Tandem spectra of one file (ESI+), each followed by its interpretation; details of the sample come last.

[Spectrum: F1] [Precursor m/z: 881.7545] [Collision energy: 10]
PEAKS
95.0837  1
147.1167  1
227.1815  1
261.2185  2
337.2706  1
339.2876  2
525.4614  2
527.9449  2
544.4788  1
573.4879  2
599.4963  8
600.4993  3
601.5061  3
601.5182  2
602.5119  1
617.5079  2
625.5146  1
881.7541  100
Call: Ion formula probably C57H101O6+. It comes off at 13.6 min.

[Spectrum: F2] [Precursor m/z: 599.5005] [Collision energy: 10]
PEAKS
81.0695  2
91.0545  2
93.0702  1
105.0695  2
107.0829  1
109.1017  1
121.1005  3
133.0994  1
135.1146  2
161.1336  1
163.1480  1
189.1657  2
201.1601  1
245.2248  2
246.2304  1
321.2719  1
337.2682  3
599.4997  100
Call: Ion formula probably C39H67O4+. It comes off at 13.6 min.

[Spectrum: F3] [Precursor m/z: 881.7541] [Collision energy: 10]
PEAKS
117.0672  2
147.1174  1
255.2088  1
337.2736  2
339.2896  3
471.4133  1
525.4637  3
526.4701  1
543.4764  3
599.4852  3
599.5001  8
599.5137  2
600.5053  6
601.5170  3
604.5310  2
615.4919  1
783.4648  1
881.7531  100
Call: Ion formula probably C57H101O6+. It comes off at 13.6 min.
Peaks: 147.1174 C11H15+; 255.2088 C19H27+; 337.2736 C21H37O3+; 339.2896 C21H39O3+; 525.4637 C36H61O2+; 543.4764 C36H63O3+; 599.5001 C39H67O4+; 600.5053 C39H68O4+•; 601.5170 C39H69O4+; 615.4919 C39H67O5+; 881.7531 precursor

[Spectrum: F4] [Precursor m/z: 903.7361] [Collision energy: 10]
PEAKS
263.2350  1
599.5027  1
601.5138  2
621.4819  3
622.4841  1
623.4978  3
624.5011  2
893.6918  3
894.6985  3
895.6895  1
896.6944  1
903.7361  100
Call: Ion formula probably C57H100NaO6+. It comes off at 13.6 min.

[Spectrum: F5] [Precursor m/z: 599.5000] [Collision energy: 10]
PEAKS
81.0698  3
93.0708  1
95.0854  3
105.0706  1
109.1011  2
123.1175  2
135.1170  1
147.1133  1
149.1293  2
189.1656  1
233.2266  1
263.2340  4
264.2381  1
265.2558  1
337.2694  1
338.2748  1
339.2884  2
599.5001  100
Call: Ion formula probably C39H67O4+. A better scan would help confirm this. It comes off at 13.6 min.

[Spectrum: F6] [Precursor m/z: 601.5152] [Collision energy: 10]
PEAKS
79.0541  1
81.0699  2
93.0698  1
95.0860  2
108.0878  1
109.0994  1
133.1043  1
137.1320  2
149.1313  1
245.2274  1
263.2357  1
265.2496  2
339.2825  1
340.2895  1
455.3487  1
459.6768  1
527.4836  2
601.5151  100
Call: Ion formula probably C39H69O4+. (p = 0.52). It comes off at 13.6 min.
Peaks: 79.0541 C6H7+; 81.0699 C6H9+; 93.0698 C7H9+; 95.0860 C7H11+; 137.1320 C10H17+; 149.1313 C11H17+; 263.2357 C18H31O+; 527.4836 C36H63O2+ (C3H6O2 lost); 601.5151 precursor

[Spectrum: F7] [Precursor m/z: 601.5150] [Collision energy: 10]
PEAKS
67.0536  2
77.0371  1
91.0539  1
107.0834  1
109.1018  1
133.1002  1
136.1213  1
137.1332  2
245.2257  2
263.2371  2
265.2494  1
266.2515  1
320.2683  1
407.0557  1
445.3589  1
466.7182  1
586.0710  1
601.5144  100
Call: Ion formula probably C39H69O4+. It comes off at 13.6 min.

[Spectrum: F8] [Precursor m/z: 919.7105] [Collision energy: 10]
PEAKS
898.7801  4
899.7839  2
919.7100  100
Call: Ion formula probably C57H100KO6+. This ion alone may not settle the call. It comes off at 13.6 min.

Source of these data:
Acquired on: Waters SYNAPT G2-S
